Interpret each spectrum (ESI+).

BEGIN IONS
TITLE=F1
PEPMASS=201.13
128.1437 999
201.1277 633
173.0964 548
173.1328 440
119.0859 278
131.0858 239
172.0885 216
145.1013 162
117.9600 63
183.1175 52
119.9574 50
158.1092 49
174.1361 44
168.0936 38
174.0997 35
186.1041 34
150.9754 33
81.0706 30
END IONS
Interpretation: By mass alone: 128.1437 C8H18N+. No confident formula. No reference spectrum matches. RT 3985 s.

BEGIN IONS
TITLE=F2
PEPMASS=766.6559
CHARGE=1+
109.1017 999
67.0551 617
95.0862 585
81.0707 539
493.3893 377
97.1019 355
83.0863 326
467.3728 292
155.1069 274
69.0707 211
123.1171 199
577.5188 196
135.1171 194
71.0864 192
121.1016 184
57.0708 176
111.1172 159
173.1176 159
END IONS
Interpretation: By mass alone: 123.1171 C9H15+, 109.1017 C8H13+, 97.1019 C7H13+, 95.0862 C7H11+, 83.0863 C6H11+, 81.0707 C6H9+, 69.0707 C5H9+, 67.0551 C5H7+. No confident formula. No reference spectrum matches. RT 3988 s.

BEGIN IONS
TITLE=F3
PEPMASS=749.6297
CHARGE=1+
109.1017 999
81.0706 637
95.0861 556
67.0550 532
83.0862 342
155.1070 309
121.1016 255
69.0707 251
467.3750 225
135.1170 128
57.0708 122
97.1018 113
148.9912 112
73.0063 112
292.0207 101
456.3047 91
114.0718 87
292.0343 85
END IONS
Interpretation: By mass alone: 121.1016 C9H13+, 109.1017 C8H13+, 95.0861 C7H11+, 83.0862 C6H11+, 81.0706 C6H9+, 69.0707 C5H9+, 67.0550 C5H7+, 57.0708 C4H9+. No confident formula. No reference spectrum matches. RT 3990 s.

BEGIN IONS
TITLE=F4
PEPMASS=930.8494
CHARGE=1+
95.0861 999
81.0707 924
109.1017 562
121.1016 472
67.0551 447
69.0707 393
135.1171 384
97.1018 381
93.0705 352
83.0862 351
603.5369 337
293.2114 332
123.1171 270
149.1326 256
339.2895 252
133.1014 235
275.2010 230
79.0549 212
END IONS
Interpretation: By mass alone: 121.1016 C9H13+, 109.1017 C8H13+, 97.1018 C7H13+, 95.0861 C7H11+, 93.0705 C7H9+, 81.0707 C6H9+, 69.0707 C5H9+, 67.0551 C5H7+. No confident formula. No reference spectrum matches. RT 3994 s.

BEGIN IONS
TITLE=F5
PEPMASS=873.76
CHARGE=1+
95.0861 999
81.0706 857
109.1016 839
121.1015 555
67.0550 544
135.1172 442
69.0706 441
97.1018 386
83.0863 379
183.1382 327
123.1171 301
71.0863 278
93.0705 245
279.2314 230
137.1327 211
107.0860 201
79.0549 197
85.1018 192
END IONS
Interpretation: By mass alone: 121.1015 C9H13+, 109.1016 C8H13+, 97.1018 C7H13+, 95.0861 C7H11+, 83.0863 C6H11+, 81.0706 C6H9+, 69.0706 C5H9+, 67.0550 C5H7+. No confident formula. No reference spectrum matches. RT 3995 s.

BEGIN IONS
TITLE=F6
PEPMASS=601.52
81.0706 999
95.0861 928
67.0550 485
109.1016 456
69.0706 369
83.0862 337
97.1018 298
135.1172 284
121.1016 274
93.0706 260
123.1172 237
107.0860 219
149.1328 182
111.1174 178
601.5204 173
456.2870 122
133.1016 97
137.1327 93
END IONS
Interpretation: By mass alone: 121.1016 C9H13+, 109.1016 C8H13+, 97.1018 C7H13+, 95.0861 C7H11+, 83.0862 C6H11+, 81.0706 C6H9+, 69.0706 C5H9+, 67.0550 C5H7+. No confident formula. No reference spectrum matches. RT 3996 s.

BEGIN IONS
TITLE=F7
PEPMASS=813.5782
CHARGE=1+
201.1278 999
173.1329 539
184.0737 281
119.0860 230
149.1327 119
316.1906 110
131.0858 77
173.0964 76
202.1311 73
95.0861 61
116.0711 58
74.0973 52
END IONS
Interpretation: By mass alone: 131.0858 C10H11+, 119.0860 C9H11+, 116.0711 C5H10NO2+, 95.0861 C7H11+, 74.0973 C4H12N+. No confident formula. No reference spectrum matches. RT 3998 s.

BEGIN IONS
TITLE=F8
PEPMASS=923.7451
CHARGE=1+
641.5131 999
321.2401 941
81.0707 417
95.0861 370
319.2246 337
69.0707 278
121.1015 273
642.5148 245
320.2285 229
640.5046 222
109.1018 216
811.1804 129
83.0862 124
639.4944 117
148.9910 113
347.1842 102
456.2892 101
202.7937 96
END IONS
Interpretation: By mass alone: 121.1015 C9H13+, 109.1018 C8H13+, 95.0861 C7H11+, 83.0862 C6H11+, 81.0707 C6H9+, 69.0707 C5H9+. No confident formula. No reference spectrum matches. RT 3999 s.

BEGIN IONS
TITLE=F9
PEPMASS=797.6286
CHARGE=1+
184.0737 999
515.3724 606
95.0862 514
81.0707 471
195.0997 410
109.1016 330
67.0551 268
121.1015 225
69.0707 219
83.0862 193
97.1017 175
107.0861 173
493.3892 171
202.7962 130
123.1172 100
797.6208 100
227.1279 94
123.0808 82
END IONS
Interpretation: By mass alone: 121.1015 C9H13+, 109.1016 C8H13+, 97.1017 C7H13+, 95.0862 C7H11+, 83.0862 C6H11+, 81.0707 C6H9+, 69.0707 C5H9+, 67.0551 C5H7+. No confident formula. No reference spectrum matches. RT 4001 s.

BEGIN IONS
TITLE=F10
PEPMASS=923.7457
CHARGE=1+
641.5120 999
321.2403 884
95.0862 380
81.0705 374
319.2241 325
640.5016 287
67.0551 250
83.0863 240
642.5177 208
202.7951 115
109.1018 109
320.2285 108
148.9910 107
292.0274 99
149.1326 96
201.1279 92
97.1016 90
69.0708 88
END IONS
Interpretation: By mass alone: 109.1018 C8H13+, 97.1016 C7H13+, 95.0862 C7H11+, 83.0863 C6H11+, 81.0705 C6H9+, 69.0708 C5H9+, 67.0551 C5H7+. No confident formula. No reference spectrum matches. RT 4020 s.

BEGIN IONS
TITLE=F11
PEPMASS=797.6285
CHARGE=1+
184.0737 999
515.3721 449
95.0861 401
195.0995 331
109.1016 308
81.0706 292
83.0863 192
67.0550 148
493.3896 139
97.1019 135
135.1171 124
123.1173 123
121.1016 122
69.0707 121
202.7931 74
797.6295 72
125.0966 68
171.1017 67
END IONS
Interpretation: By mass alone: 123.1173 C9H15+, 121.1016 C9H13+, 109.1016 C8H13+, 97.1019 C7H13+, 95.0861 C7H11+, 83.0863 C6H11+, 81.0706 C6H9+, 67.0550 C5H7+. No confident formula. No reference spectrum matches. RT 4024 s.

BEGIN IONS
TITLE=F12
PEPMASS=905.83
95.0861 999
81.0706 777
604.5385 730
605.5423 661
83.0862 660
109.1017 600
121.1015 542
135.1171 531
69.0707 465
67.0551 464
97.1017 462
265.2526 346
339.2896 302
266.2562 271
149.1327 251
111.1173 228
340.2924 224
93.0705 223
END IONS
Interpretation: By mass alone: 121.1015 C9H13+, 109.1017 C8H13+, 97.1017 C7H13+, 95.0861 C7H11+, 83.0862 C6H11+, 81.0706 C6H9+, 69.0707 C5H9+, 67.0551 C5H7+. No confident formula. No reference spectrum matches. RT 4029 s.

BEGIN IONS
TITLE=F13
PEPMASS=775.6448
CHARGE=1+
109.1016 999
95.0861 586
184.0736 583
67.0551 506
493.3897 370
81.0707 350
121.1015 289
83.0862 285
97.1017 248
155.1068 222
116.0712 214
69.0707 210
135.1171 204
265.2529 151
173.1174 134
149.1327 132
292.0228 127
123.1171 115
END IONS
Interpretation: By mass alone: 121.1015 C9H13+, 116.0712 C5H10NO2+, 109.1016 C8H13+, 97.1017 C7H13+, 95.0861 C7H11+, 83.0862 C6H11+, 81.0707 C6H9+, 67.0551 C5H7+. No confident formula. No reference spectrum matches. RT 4029 s.

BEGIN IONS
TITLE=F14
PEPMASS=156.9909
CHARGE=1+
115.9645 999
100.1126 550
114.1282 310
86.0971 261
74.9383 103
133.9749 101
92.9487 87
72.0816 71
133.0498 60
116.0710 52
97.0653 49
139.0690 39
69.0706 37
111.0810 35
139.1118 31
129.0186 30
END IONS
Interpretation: No confident formula. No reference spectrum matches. RT 4036 s.

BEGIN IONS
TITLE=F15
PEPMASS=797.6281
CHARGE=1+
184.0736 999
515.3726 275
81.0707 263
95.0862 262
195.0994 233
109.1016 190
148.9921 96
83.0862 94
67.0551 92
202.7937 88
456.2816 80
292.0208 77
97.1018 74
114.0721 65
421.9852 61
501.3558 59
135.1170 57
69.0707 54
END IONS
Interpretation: By mass alone: 109.1016 C8H13+, 97.1018 C7H13+, 95.0862 C7H11+, 83.0862 C6H11+, 81.0707 C6H9+, 69.0707 C5H9+, 67.0551 C5H7+. No confident formula. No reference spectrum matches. RT 4052 s.

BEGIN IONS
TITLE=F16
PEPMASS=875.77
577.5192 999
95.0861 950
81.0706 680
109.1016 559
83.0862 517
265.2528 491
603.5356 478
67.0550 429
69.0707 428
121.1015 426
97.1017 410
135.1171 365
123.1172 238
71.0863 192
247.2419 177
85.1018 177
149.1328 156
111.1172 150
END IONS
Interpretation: By mass alone: 121.1015 C9H13+, 109.1016 C8H13+, 97.1017 C7H13+, 95.0861 C7H11+, 83.0862 C6H11+, 81.0706 C6H9+, 69.0707 C5H9+, 67.0550 C5H7+. No confident formula. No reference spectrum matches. RT 4078 s.

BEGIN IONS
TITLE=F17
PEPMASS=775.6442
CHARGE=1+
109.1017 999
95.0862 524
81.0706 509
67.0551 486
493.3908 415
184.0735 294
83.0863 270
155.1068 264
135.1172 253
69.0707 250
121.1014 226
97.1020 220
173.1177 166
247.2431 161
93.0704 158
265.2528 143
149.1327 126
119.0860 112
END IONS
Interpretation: By mass alone: 121.1014 C9H13+, 109.1017 C8H13+, 97.1020 C7H13+, 95.0862 C7H11+, 83.0863 C6H11+, 81.0706 C6H9+, 69.0707 C5H9+, 67.0551 C5H7+. No confident formula. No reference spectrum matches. RT 4088 s.

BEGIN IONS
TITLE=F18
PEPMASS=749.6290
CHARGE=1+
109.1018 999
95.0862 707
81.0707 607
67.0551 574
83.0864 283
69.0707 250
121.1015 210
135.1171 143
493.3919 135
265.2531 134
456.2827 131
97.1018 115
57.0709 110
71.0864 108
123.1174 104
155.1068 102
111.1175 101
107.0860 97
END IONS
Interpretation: By mass alone: 121.1015 C9H13+, 109.1018 C8H13+, 97.1018 C7H13+, 95.0862 C7H11+, 83.0864 C6H11+, 81.0707 C6H9+, 69.0707 C5H9+, 67.0551 C5H7+. No confident formula. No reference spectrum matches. RT 4102 s.

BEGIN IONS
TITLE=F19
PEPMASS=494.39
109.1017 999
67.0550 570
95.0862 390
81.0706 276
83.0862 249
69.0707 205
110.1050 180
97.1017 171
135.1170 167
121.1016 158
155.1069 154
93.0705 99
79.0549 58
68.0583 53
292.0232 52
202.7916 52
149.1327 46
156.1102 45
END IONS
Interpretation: By mass alone: 121.1016 C9H13+, 109.1017 C8H13+, 97.1017 C7H13+, 95.0862 C7H11+, 83.0862 C6H11+, 81.0706 C6H9+, 69.0707 C5H9+, 67.0550 C5H7+. No confident formula. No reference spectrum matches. RT 4103 s.

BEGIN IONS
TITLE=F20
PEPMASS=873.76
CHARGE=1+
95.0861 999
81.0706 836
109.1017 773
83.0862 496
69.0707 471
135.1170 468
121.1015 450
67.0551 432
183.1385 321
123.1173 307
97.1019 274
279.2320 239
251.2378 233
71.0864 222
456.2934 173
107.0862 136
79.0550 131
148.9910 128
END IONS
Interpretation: By mass alone: 123.1173 C9H15+, 121.1015 C9H13+, 109.1017 C8H13+, 95.0861 C7H11+, 83.0862 C6H11+, 81.0706 C6H9+, 69.0707 C5H9+, 67.0551 C5H7+. No confident formula. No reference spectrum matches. RT 4105 s.

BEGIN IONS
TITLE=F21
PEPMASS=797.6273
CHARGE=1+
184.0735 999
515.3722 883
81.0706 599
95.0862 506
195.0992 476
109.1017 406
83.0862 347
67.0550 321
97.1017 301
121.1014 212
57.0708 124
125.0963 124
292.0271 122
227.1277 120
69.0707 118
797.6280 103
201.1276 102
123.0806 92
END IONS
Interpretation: By mass alone: 121.1014 C9H13+, 109.1017 C8H13+, 97.1017 C7H13+, 95.0862 C7H11+, 83.0862 C6H11+, 81.0706 C6H9+, 67.0550 C5H7+, 57.0708 C4H9+. No confident formula. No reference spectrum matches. RT 4105 s.

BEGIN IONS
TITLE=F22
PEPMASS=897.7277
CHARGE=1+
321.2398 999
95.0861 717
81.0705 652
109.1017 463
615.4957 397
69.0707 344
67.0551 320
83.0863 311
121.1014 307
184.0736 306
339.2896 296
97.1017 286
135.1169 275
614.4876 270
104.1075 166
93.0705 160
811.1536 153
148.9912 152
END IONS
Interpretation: By mass alone: 121.1014 C9H13+, 109.1017 C8H13+, 97.1017 C7H13+, 95.0861 C7H11+, 83.0863 C6H11+, 81.0705 C6H9+, 69.0707 C5H9+, 67.0551 C5H7+. No confident formula. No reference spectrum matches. RT 4111 s.

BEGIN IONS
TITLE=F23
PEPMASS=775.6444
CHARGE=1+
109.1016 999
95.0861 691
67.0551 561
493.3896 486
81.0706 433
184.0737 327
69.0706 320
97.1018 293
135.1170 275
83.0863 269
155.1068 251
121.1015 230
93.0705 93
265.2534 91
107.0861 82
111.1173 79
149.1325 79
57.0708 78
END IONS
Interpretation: By mass alone: 121.1015 C9H13+, 109.1016 C8H13+, 97.1018 C7H13+, 95.0861 C7H11+, 83.0863 C6H11+, 81.0706 C6H9+, 69.0706 C5H9+, 67.0551 C5H7+. No confident formula. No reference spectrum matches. RT 4115 s.

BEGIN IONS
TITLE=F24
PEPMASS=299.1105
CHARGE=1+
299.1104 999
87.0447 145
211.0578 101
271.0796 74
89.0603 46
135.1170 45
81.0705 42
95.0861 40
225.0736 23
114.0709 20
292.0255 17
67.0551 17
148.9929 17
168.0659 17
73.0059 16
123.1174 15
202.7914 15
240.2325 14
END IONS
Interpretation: By mass alone: 95.0861 C7H11+, 89.0603 C4H9O2+, 87.0447 C4H7O2+, 81.0705 C6H9+, 67.0551 C5H7+. No confident formula. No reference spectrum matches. RT 4142 s.

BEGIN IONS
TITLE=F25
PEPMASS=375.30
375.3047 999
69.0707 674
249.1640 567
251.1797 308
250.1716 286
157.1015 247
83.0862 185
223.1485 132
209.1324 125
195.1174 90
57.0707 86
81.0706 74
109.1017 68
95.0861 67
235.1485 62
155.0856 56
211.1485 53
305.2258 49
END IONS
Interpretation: By mass alone: 157.1015 C12H13+, 155.0856 C12H11+, 109.1017 C8H13+, 95.0861 C7H11+, 83.0862 C6H11+, 81.0706 C6H9+, 69.0707 C5H9+, 57.0707 C4H9+. No confident formula. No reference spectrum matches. RT 4143 s.

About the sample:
Species: Aspergillus aculeatus
Mass spectrometer: Q Exactive
Data set: FAC-MS A terreus
Repository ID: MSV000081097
